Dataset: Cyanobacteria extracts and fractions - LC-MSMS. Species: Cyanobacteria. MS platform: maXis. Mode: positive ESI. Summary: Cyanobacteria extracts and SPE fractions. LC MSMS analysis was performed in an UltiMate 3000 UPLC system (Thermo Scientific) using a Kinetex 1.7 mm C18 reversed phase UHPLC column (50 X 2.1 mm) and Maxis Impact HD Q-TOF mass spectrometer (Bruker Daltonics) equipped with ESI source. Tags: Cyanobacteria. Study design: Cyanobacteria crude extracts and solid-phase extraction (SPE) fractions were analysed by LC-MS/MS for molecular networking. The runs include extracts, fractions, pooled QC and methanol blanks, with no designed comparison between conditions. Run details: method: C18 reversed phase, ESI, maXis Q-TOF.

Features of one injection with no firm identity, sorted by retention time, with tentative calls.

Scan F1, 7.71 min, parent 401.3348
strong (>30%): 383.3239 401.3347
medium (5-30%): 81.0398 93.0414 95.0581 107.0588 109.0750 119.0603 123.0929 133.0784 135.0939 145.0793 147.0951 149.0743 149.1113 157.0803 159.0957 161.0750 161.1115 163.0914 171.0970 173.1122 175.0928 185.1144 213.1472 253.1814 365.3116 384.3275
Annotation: Precursor loses H2O to 383.3239, 2 H2O to 365.3116. Fragments with one fitting formula: 123.0929 C7H11N2+.

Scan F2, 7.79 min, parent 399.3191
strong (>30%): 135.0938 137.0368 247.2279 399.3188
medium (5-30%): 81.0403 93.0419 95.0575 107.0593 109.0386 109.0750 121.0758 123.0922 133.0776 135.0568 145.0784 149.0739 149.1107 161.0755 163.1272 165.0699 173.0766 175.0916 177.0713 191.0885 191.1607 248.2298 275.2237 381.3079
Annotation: Precursor loses H2O to 381.3079. Fragments with one fitting formula: 123.0922 C7H11N2+.

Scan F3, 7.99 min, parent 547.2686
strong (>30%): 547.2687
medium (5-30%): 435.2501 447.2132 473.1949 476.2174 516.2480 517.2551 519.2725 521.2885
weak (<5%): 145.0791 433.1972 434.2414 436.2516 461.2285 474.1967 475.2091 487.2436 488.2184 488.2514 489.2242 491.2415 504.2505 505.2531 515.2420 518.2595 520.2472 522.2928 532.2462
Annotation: Precursor loses CO to 519.2725, CH2O to 517.2551, CH4O to 515.2420, C2H4O2 to 487.2436.

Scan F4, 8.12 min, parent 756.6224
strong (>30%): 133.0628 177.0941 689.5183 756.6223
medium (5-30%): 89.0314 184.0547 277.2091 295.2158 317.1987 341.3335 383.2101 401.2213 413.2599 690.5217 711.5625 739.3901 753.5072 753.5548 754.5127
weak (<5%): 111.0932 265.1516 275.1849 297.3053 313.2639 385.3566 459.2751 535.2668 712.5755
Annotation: Precursor loses C2H7N to 711.5625. Fragments with one fitting formula: 111.0932 C6H11N2+.

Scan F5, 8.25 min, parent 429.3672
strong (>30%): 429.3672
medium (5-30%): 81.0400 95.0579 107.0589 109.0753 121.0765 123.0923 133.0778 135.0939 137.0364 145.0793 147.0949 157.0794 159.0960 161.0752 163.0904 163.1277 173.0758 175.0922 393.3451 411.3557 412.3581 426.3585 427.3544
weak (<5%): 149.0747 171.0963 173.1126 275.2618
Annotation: Precursor loses H2O to 411.3557, 2 H2O to 393.3451. Fragments with one fitting formula: 123.0923 C7H11N2+.

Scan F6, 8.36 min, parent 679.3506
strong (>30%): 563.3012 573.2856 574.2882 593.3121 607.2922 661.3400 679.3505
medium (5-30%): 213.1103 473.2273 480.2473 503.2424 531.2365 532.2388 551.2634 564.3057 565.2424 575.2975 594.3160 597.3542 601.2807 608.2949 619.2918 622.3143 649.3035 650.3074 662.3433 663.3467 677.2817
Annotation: Precursor loses H2O to 661.3400. Tentative formulas, best first: C39H51O10+ 0.61. Top candidate: [M+H]+ of C39H50O10. Under C39H51O10+: fragment formulas: 661.3400 C39H49O9+, 649.3035 C37H45O10+, 619.2918 C36H43O9+, 607.2922 C35H43O9+, 601.2807 C36H41O8+, 593.3121 C35H45O8+, 575.2975 C35H43O7+, 573.2856 C35H41O7+, 565.2424 C32H37O9+, 563.3012 C34H43O7+, 551.2634 C32H39O8+, 531.2365 C32H35O7+, 503.2424 C31H35O6+, 473.2273 C30H33O5+, 213.1103 C11H17O4+.

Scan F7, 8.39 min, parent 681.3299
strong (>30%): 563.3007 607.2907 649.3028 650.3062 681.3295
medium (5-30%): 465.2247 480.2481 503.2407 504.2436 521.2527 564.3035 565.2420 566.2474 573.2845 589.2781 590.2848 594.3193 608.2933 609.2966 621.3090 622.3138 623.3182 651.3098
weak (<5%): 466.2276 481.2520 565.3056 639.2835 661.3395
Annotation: Precursor loses CH4O to 649.3028, C2H4O2 to 621.3090.

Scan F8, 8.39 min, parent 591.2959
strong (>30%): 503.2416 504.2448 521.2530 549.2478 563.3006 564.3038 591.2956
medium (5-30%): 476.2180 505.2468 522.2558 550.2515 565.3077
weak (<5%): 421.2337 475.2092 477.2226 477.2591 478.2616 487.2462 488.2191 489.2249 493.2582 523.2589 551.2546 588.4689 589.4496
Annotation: Precursor loses CO to 563.3006, C3H6 to 549.2478.
